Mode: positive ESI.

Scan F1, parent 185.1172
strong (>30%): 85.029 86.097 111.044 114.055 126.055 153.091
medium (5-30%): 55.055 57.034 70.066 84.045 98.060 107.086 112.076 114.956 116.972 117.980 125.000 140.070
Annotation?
Precursor loses CH4O to 153.091. By mass alone: 114.055 C5H8NO2+, 107.086 C8H11+, 85.029 C4H5O2+, 57.034 C3H5O+, 55.055 C4H7+. No formula scored well. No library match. Elutes at 2.8 min.

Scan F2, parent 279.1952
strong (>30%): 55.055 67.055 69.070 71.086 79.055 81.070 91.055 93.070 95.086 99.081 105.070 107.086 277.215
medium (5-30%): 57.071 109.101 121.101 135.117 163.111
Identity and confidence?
By mass alone: 135.117 C10H15+, 121.101 C9H13+, 109.101 C8H13+, 107.086 C8H11+, 105.070 C8H9+, 99.081 C6H11O+, 95.086 C7H11+, 93.070 C7H9+, 91.055 C7H7+, 81.070 C6H9+, 79.055 C6H7+, 71.086 C5H11+, 69.070 C5H9+, 67.055 C5H7+, 57.071 C4H9+, 55.055 C4H7+. Possible markers: 91.055 (benzyl or tropylium). No formula scored well. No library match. Elutes at 2.8 min.

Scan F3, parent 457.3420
strong (>30%): 84.081 [C5H10N+] 457.341 [precursor]
medium (5-30%): 67.055 [C5H7+] 79.055 [C6H7+] 91.055 [C7H7+] 93.070 [C7H9+] 95.086 [C7H11+] 105.070 [C8H9+] 119.086 [C9H11+] 129.102 [C6H13N2O+] 130.086 [C6H12NO2+] 147.112 [C6H15N2O2+] 184.073
weak (<5%): 81.070 [C6H9+] 85.085 86.097 107.086 131.085 [C10H11+]
What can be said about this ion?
A weak lead: FA 22:6 amide of lysine, C28H44N2O3, [M+H]+. Elutes at 2.8 min.

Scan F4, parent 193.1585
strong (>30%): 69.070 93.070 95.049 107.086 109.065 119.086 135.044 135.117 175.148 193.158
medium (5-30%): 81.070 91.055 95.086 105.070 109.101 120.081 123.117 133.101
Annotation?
Precursor loses H2O to 175.148. By mass alone: 135.117 C10H15+, 133.101 C10H13+, 123.117 C9H15+, 120.081 C8H10N+, 119.086 C9H11+, 109.101 C8H13+, 107.086 C8H11+, 105.070 C8H9+, 95.086 C7H11+, 95.049 C6H7O+, 93.070 C7H9+, 91.055 C7H7+, 81.070 C6H9+, 69.070 C5H9+. Possible markers: 120.081 (phenylalanine immonium), 91.055 (benzyl or tropylium). No formula scored well. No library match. Elutes at 3.0 min.

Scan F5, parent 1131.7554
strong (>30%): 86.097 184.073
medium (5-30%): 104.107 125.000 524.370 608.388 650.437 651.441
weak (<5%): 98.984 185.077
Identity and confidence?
By mass alone: 104.107 C5H14NO+, 86.097 C5H12N+. No formula scored well. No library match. Elutes at 3.1 min.

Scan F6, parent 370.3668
strong (>30%): 311.294 [C20H39O2+ (loss of C3H9N)] 370.367 [precursor]
medium (5-30%): 55.054 [C4H7+] 57.071 [C4H9+] 67.055 [C5H7+] 69.070 [C5H9+] 71.086 [C5H11+] 81.070 [C6H9+] 83.086 [C6H11+] 85.101 [C6H13+] 93.070 [C7H9+] 95.086 [C7H11+] 105.070 [C8H9+] 109.101 [C8H13+] 135.117 [C10H15+] 147.117 [C11H15+] 161.132 [C12H17+] 312.297
What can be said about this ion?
[M]+ of C23H48NO2; a weak lead is Choline stearate, CCCCCCCCCCCCCCCCCC(=O)OCC[N+](C)(C)C or something close to it. A better scan would help confirm this. Elutes at 3.1 min.
Possible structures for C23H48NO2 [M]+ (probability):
- 60% Choline stearate, CCCCCCCCCCCCCCCCCC(=O)OCC[N+](C)(C)C
- 40% none of these

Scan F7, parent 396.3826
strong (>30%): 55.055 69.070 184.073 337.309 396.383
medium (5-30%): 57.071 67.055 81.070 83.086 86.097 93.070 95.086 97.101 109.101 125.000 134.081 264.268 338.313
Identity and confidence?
Precursor loses C3H9N to 337.309. Ranked ion formulas (unconfirmed): C25H50NO2+ (80% of fragment height). If right, neutral C25H49NO2, [M+H]+. Assuming C25H50NO2+: main product ions: 337.309 C22H41O2+, 264.268 C18H34N+, 109.101 C8H13+, 97.101 C7H13+, 95.086 C7H11+, 93.070 C7H9+, 86.097 C5H12N+, 83.086 C6H11+, 81.070 C6H9+, 69.070 C5H9+, 67.055 C5H7+, 57.071 C4H9+, 55.055 C4H7+. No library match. Elutes at 3.2 min.

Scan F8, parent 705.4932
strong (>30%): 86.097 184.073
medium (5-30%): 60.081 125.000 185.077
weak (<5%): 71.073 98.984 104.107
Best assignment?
By mass alone: 86.097 C5H12N+, 60.081 C3H10N+. No formula scored well. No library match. Elutes at 3.2 min.

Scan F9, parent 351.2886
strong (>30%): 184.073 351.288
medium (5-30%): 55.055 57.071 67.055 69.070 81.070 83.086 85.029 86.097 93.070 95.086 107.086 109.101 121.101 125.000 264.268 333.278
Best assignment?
Precursor loses H2O to 333.278. By mass alone: 121.101 C9H13+, 109.101 C8H13+, 107.086 C8H11+, 95.086 C7H11+, 93.070 C7H9+, 86.097 C5H12N+, 85.029 C4H5O2+, 83.086 C6H11+, 81.070 C6H9+, 69.070 C5H9+, 67.055 C5H7+, 57.071 C4H9+, 55.055 C4H7+. No formula scored well. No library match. Elutes at 3.4 min.

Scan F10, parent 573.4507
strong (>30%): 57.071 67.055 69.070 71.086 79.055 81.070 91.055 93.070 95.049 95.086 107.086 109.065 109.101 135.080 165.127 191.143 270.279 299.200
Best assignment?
By mass alone: 109.101 C8H13+, 107.086 C8H11+, 95.086 C7H11+, 95.049 C6H7O+, 93.070 C7H9+, 91.055 C7H7+, 81.070 C6H9+, 79.055 C6H7+, 71.086 C5H11+, 69.070 C5H9+, 67.055 C5H7+, 57.071 C4H9+. Possible markers: 91.055 (benzyl or tropylium). No formula scored well. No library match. Elutes at 3.6 min.

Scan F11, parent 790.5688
strong (>30%): 67.055 [C5H7+] 79.055 [C6H7+] 91.055 [C7H7+] 184.073 649.517 650.521
medium (5-30%): 55.055 [C4H7+] 69.070 [C5H9+] 81.070 [C6H9+] 83.086 [C6H11+] 86.097 [C5H12N+] 93.070 [C7H9+] 95.086 [C7H11+] 105.070 [C8H9+] 117.070 [C9H9+] 121.101 [C9H13+] 125.000 651.527
What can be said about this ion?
Ion formula probably C44H82NNaO7P+. This ion alone may not settle the call. Elutes at 3.9 min.

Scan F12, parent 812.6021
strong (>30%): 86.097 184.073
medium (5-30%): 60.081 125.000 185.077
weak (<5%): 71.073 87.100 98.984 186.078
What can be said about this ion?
A weak lead: PC 38:4, C46H84NO8P, [M+H]+. The selected precursor is its M+2 isotope peak. Elutes at 4.0 min.

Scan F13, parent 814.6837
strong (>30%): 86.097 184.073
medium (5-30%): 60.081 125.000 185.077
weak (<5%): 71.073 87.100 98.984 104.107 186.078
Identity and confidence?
[M+H]+ of SM 42:2;O2, C47H93N2O6P. The selected precursor is its M+1 isotope peak. Elutes at 4.3 min.

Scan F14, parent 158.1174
strong (>30%): 56.050 [C3H6N+] 69.070 [C5H9+ (loss of C3H7NO2)] 70.066 [C4H8N+ (loss of C4H8O2)] 72.081 [C4H10N+ (loss of C4H6O2)] 86.097 [C5H12N+ (loss of C3H4O2)] 112.112 [C7H14N+ (loss of CH2O2)] 120.056
medium (5-30%): 66.034 [C4H4N+ (loss of C4H12O2)] 84.045 [C4H6NO+ (loss of C4H10O)] 93.045 98.060 [C5H8NO+ (loss of C3H8O)] 102.055 [C4H8NO2+ (loss of C4H8)] 112.076 [C6H10NO+ (loss of C2H6O)] 114.091 [C6H12NO+ (loss of C2H4O)] 116.071 [C5H10NO2+ (loss of C3H6)] 118.086 [C5H12NO2+ (loss of C3H4)] 138.066 158.117 [precursor]
What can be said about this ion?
Likely formula C8H15NO2 ([M+H]+, ion C8H16NO2+). Elutes at 4.4 min.
Possible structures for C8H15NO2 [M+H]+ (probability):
- 12% 2-(ethenylamino)-4-methylpentanoic acid, C=CNC(CC(C)C)C(=O)O
- 4% 2-methyl-4-(2-methylpropyl)-1,3-oxazolidin-5-one, CC(C)CC1NC(C)OC1=O
- 84% none of these

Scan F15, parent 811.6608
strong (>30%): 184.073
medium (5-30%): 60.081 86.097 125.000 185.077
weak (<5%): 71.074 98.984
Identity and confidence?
By mass alone: 86.097 C5H12N+, 60.081 C3H10N+. No formula scored well. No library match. Elutes at 4.4 min.

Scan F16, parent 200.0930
strong (>30%): 60.045 161.082 [C8H9N4+ (loss of C2HN)]
medium (5-30%): 66.034 [C4H4N+] 68.050 [C4H6N+] 79.029 [C4H3N2+] 86.097 91.055 [C7H7+] 93.045 [C5H5N2+] 96.045 105.070 120.056 [C6H6N3+ (loss of C4H4N2)] 130.065 134.071 [C7H8N3+ (loss of C3H2N2)] 154.159 160.074 162.087 179.093 200.092 [precursor]
Identity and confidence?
Ion formula probably C10H10N5+. The call may need more than this one scan. Elutes at 4.5 min.
Possible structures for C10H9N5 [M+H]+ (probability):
- 20% 6-methyl-2-(2-methylimidazol-1-yl)pyrimidine-4-carbonitrile, Cc1cc(C#N)nc(-n2ccnc2C)n1
- 80% none of these

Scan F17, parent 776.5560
strong (>30%): 86.097 [C5H12N+] 184.073 [C5H15NO4P+]
medium (5-30%): 60.081 [C3H10N+] 67.055 [C5H7+] 79.055 [C6H7+] 81.070 [C6H9+] 91.054 [C7H7+] 93.070 [C7H9+] 95.086 [C7H11+] 105.070 [C8H9+] 125.000 [C2H6O4P+] 185.077 385.272 386.276 387.288 392.291 [C20H43NO4P+]
weak (<5%): 55.055 [C4H7+] 98.984 [H4O4P+]
What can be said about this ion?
Ion formula probably C45H79NO7P+. Likely class: Glycerophospholipids. Elutes at 4.5 min.

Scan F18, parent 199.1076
strong (>30%): 81.045 [C4H5N2+] 86.097 [C5H12N+] 91.054 [C7H7+] 120.056 154.159 161.082
medium (5-30%): 55.055 [C4H7+] 66.034 [C4H4N+] 69.070 [C5H9+] 70.066 [C4H8N+] 71.086 [C5H11+] 72.081 [C4H10N+] 93.045 [C5H5N2+] 118.040 136.051 159.066 160.074 179.093
What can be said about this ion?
Ion formula probably C9H15N2O3+. Elutes at 5.0 min.
Possible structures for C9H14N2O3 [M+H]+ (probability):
- 35% Metharbital, CCC1(CC)C(=O)NC(=O)N(C)C1=O
- 65% none of these

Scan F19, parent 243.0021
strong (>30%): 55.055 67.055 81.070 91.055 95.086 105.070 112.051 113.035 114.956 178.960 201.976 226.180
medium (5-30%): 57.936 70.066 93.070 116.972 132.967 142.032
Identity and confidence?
No formula scored well. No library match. Elutes at 5.8 min.

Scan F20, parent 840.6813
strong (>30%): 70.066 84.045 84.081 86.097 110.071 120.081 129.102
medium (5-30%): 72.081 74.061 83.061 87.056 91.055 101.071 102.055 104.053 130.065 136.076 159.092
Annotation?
By mass alone: 159.092 C10H11N2+, 130.065 C9H8N+, 120.081 C8H10N+, 110.071 C5H8N3+, 102.055 C4H8NO2+, 101.071 C4H9N2O+, 91.055 C7H7+, 87.056 C3H7N2O+, 86.097 C5H12N+, 84.081 C5H10N+, 84.045 C4H6NO+, 83.061 C4H7N2+, 74.061 C3H8NO+, 72.081 C4H10N+, 70.066 C4H8N+. Possible markers: 120.081 (phenylalanine immonium), 110.071 (histidine immonium), 84.081 (lysine or pipecolate immonium). No formula scored well. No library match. Elutes at 5.9 min.

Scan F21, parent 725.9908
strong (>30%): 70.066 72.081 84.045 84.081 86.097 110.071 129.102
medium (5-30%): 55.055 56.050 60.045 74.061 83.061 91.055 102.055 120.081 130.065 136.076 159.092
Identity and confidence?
By mass alone: 159.092 C10H11N2+, 130.065 C9H8N+, 120.081 C8H10N+, 110.071 C5H8N3+, 102.055 C4H8NO2+, 91.055 C7H7+, 86.097 C5H12N+, 84.081 C5H10N+, 84.045 C4H6NO+, 83.061 C4H7N2+, 74.061 C3H8NO+, 72.081 C4H10N+, 70.066 C4H8N+, 60.045 C2H6NO+, 56.050 C3H6N+, 55.055 C4H7+. Possible markers: 120.081 (phenylalanine immonium), 110.071 (histidine immonium), 86.097 (leucine or isoleucine immonium). No formula scored well. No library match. Elutes at 5.9 min.

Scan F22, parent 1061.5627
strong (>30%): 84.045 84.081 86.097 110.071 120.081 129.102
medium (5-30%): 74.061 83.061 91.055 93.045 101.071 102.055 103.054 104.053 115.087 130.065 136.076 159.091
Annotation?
By mass alone: 159.091 C10H11N2+, 130.065 C9H8N+, 120.081 C8H10N+, 115.087 C5H11N2O+, 110.071 C5H8N3+, 103.054 C8H7+, 102.055 C4H8NO2+, 101.071 C4H9N2O+, 93.045 C5H5N2+, 91.055 C7H7+, 86.097 C5H12N+, 84.081 C5H10N+, 84.045 C4H6NO+, 83.061 C4H7N2+, 74.061 C3H8NO+. Possible markers: 120.081 (phenylalanine immonium), 110.071 (histidine immonium), 86.097 (leucine or isoleucine immonium). No formula scored well. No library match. Elutes at 5.9 min.

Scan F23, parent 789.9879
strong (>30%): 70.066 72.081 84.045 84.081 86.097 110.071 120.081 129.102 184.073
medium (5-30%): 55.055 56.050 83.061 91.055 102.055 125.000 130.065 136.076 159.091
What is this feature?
By mass alone: 159.091 C10H11N2+, 130.065 C9H8N+, 120.081 C8H10N+, 110.071 C5H8N3+, 102.055 C4H8NO2+, 91.055 C7H7+, 86.097 C5H12N+, 84.081 C5H10N+, 84.045 C4H6NO+, 83.061 C4H7N2+, 72.081 C4H10N+, 70.066 C4H8N+, 56.050 C3H6N+, 55.055 C4H7+. Possible markers: 120.081 (phenylalanine immonium), 110.071 (histidine immonium), 84.081 (lysine or pipecolate immonium). No formula scored well. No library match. Elutes at 6.0 min.

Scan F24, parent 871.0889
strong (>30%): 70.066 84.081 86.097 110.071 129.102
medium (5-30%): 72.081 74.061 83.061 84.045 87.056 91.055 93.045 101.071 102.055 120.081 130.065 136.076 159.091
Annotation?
By mass alone: 159.091 C10H11N2+, 130.065 C9H8N+, 120.081 C8H10N+, 110.071 C5H8N3+, 102.055 C4H8NO2+, 101.071 C4H9N2O+, 93.045 C5H5N2+, 91.055 C7H7+, 87.056 C3H7N2O+, 86.097 C5H12N+, 84.081 C5H10N+, 84.045 C4H6NO+, 83.061 C4H7N2+, 74.061 C3H8NO+, 72.081 C4H10N+, 70.066 C4H8N+. Possible markers: 120.081 (phenylalanine immonium), 110.071 (histidine immonium), 86.097 (leucine or isoleucine immonium). No formula scored well. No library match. Elutes at 6.0 min.

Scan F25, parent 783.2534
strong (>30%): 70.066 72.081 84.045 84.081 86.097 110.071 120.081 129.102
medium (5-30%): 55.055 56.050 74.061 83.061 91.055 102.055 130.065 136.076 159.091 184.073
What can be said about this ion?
By mass alone: 159.091 C10H11N2+, 130.065 C9H8N+, 120.081 C8H10N+, 110.071 C5H8N3+, 102.055 C4H8NO2+, 91.055 C7H7+, 86.097 C5H12N+, 84.081 C5H10N+, 84.045 C4H6NO+, 83.061 C4H7N2+, 74.061 C3H8NO+, 72.081 C4H10N+, 70.066 C4H8N+, 56.050 C3H6N+, 55.055 C4H7+. Possible markers: 120.081 (phenylalanine immonium), 110.071 (histidine immonium), 84.081 (lysine or pipecolate immonium). No formula scored well. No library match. Elutes at 6.0 min.

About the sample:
Source: Mus musculus
Mass spectrometer: Q Exactive Plus
Time: 17 days after infection
Strain: C3H/HeJ
Material: liver
Method: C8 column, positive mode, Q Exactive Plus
Treatment: infected, carnitine
Health: acute Chagas disease
Project: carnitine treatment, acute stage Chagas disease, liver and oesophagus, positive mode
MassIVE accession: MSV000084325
